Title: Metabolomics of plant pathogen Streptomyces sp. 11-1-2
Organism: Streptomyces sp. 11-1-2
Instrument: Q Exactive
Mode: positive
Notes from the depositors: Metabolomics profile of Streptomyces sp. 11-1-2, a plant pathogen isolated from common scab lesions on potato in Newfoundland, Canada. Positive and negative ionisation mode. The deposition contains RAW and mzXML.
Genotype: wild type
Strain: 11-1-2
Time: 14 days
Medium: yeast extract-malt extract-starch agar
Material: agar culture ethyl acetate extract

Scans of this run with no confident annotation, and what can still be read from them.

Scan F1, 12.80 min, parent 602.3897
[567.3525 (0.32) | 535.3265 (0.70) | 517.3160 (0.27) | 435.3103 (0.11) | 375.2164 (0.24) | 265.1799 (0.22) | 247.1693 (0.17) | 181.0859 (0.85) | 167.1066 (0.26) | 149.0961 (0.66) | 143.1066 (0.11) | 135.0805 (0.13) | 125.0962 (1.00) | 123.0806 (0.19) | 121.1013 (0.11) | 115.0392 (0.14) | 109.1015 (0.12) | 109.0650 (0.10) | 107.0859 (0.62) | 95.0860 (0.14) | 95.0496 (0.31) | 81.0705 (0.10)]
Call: Ion C31H56NO10+, likely [M+NH4]+ of C31H52O10; structure open.
Peaks:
- 567.3525: C31H51O9+ (loss of H2O + NH3)
- 535.3265: C30H47O8+ (loss of CH9NO2)
- 517.3160: C30H45O7+ (loss of CH11NO3)
- 435.3103: C26H43O5+ (loss of C5H13NO5)
- 265.1799: C16H25O3+
- 247.1693: C16H23O2+
- 181.0859: C10H13O3+
- 167.1066: C10H15O2+
- 149.0961: C10H13O+
- 143.1066: C8H15O2+
- 135.0805: C9H11O+
- 125.0962: C8H13O+
- 123.0806: C8H11O+
- 121.1013: C9H13+
- 115.0392: C5H7O3+
- 109.1015: C8H13+
- 109.0650: C7H9O+
- 107.0859: C8H11+
- 95.0860: C7H11+
- 95.0496: C6H7O+
- 81.0705: C6H9+

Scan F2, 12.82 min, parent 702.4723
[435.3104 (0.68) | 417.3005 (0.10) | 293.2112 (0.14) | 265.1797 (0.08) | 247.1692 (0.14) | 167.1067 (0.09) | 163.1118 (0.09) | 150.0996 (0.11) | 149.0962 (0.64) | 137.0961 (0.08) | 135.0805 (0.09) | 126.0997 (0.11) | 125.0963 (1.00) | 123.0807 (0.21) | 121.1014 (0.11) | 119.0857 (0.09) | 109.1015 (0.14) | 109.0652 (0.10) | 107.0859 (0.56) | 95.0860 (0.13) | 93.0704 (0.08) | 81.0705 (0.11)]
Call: Ranked ion formulas (unconfirmed): C44H64NO6+ (93% of fragment height); C36H68N3O8S+ (93% of fragment height). By mass alone: 163.1118 C11H15O+, 149.0962 C10H13O+, 137.0961 C9H13O+, 135.0805 C9H11O+, 125.0963 C8H13O+, 123.0807 C8H11O+, 121.1014 C9H13+, 119.0857 C9H11+, 109.1015 C8H13+, 109.0652 C7H9O+, 107.0859 C8H11+, 95.0860 C7H11+, 93.0704 C7H9+, 81.0705 C6H9+.

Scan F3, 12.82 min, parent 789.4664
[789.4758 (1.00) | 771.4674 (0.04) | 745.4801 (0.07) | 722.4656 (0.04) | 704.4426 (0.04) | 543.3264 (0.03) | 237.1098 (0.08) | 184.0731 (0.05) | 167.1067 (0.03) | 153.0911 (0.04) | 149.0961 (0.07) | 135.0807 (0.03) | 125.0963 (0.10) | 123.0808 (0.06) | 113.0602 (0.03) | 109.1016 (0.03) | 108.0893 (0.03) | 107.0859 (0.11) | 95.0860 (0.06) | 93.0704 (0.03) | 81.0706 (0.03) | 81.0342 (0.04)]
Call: By mass alone: 153.0911 C9H13O2+, 149.0961 C10H13O+, 135.0807 C9H11O+, 125.0963 C8H13O+, 123.0808 C8H11O+, 113.0602 C6H9O2+, 109.1016 C8H13+, 107.0859 C8H11+, 95.0860 C7H11+, 93.0704 C7H9+.
